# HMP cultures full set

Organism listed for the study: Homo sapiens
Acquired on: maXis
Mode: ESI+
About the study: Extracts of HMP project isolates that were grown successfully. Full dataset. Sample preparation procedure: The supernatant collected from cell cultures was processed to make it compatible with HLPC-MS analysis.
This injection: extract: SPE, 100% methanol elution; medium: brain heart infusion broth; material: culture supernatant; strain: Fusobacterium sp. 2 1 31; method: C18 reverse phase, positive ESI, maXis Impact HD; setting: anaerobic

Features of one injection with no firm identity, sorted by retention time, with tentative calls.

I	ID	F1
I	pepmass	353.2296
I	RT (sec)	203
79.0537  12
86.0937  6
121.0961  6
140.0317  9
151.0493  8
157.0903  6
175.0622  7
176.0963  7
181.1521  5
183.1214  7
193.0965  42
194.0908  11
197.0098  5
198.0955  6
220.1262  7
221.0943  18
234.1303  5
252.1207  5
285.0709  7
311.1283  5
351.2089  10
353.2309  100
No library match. No formula scored well. Low-mass fragments fit 79.0537 C6H7+.

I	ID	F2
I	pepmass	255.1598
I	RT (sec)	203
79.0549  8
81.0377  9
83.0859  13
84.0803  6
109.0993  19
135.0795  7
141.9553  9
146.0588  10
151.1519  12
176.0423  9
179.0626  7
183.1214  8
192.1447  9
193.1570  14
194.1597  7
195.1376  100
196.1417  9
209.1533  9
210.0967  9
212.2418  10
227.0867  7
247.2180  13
Composition C14H23O4+; not identified further. This scan alone may not settle the call.
Assigned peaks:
- m/z 209.1533 C13H21O2+ (CH2O2 lost)
- m/z 195.1376 C12H19O2+ (C2H4O2 lost)
- m/z 135.0795 C9H11O+
- m/z 83.0859 C6H11+
- m/z 79.0549 C6H7+

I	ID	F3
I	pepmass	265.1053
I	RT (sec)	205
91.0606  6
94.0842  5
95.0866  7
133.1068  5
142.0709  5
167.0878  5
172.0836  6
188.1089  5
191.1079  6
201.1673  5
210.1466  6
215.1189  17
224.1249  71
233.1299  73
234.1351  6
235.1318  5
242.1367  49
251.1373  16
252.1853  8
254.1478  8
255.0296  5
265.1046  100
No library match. No formula scored well.

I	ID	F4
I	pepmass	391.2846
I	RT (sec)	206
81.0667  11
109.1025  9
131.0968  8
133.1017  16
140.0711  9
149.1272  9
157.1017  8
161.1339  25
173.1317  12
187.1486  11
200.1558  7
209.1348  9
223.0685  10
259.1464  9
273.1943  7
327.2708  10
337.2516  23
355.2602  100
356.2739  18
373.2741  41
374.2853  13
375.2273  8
Likely formula C24H38O4 ([M+H]+, ion C24H39O4+).

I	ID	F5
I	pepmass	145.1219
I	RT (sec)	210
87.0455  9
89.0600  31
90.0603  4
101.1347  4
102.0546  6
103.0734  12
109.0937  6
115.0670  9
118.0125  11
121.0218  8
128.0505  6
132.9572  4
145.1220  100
Composition C8H17O2+; not identified further. This scan alone may not settle the call.

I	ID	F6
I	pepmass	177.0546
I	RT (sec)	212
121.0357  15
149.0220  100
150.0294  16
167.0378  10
Composition C10H9O3+; not identified further. This scan alone may not settle the call.
Chance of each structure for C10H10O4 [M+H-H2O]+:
- Monoethyl phthalate, CCOC(=O)c1ccccc1C(=O)O, p=32%
- none of these, p=68%
Assigned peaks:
- m/z 149.0220 C8H5O3+ (C2H4 lost)

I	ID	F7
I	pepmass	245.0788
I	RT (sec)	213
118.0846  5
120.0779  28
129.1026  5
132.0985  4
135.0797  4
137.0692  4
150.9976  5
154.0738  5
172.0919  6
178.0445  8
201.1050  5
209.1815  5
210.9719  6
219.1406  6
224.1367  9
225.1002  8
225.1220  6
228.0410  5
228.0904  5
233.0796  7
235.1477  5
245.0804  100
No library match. No formula scored well. Low-mass fragments fit 135.0797 C9H11O+.

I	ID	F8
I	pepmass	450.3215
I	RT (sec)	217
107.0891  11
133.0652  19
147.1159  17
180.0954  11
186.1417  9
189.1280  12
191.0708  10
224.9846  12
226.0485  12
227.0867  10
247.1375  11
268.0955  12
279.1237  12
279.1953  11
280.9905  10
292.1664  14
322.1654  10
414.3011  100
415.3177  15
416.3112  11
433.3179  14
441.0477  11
Composition C26H44NO5+; not identified further.

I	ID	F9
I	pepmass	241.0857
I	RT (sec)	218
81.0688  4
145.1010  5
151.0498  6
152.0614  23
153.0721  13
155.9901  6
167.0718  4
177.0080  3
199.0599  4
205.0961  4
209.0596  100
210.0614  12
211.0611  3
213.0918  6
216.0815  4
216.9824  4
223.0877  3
Likely formula C15H12O3 ([M+H]+, ion C15H13O3+). This scan alone may not settle the call.
Chance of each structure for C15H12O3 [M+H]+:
- Methyl 2-benzoylbenzoate, COC(=O)c1ccccc1C(=O)c1ccccc1, p=28%
- none of these, p=72%
Assigned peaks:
- m/z 209.0596 C14H9O2+ (CH4O lost)
- m/z 152.0614 C12H8+•

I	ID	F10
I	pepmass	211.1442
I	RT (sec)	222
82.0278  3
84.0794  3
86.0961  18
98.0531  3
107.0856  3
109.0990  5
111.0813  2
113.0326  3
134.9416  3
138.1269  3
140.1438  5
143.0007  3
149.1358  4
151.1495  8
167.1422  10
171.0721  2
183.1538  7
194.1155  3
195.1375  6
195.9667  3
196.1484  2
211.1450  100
Composition C11H19N2O2+; not identified further.

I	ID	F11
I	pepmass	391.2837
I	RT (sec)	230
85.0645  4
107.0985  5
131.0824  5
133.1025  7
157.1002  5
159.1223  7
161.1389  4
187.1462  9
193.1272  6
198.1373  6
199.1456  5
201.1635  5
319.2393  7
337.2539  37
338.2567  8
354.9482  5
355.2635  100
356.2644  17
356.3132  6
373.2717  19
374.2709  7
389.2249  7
Composition C24H39O4+; not identified further. This scan alone may not settle the call.

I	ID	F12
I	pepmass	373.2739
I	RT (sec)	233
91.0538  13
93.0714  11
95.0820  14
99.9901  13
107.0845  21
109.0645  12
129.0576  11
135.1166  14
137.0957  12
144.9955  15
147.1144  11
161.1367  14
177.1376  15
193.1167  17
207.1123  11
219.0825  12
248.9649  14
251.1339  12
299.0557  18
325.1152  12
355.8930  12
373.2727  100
Composition C24H37O3+; not identified further. Much of the strong signal is not assigned to this ion.

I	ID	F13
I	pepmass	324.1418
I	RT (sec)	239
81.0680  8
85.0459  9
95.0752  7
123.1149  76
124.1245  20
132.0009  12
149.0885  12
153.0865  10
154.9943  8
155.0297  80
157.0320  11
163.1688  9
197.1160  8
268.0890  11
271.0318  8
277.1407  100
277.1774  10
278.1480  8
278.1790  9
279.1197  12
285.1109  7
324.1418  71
Composition C14H23NNaO6+; not identified further. This scan alone may not settle the call.

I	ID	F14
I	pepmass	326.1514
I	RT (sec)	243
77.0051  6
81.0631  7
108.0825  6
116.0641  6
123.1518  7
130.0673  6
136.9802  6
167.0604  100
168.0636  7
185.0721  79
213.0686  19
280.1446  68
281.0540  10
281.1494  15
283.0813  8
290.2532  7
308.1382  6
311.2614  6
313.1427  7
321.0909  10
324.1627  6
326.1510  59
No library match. No formula scored well. Losses from the precursor: CH2O2 to 280.1446. Low-mass fragments fit 167.0604 C11H7N2+.

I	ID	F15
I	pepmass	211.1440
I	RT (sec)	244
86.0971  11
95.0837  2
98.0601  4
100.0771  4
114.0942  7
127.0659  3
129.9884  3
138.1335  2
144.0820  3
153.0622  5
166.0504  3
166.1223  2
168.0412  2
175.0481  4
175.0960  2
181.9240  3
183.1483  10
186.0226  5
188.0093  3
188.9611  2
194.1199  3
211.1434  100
Tentatively Cyclo(proline-leucine), CC(C)CC1NC(=O)C2CCCN2C1=O or a related isomer (C11H18N2O2, [M+H]+).
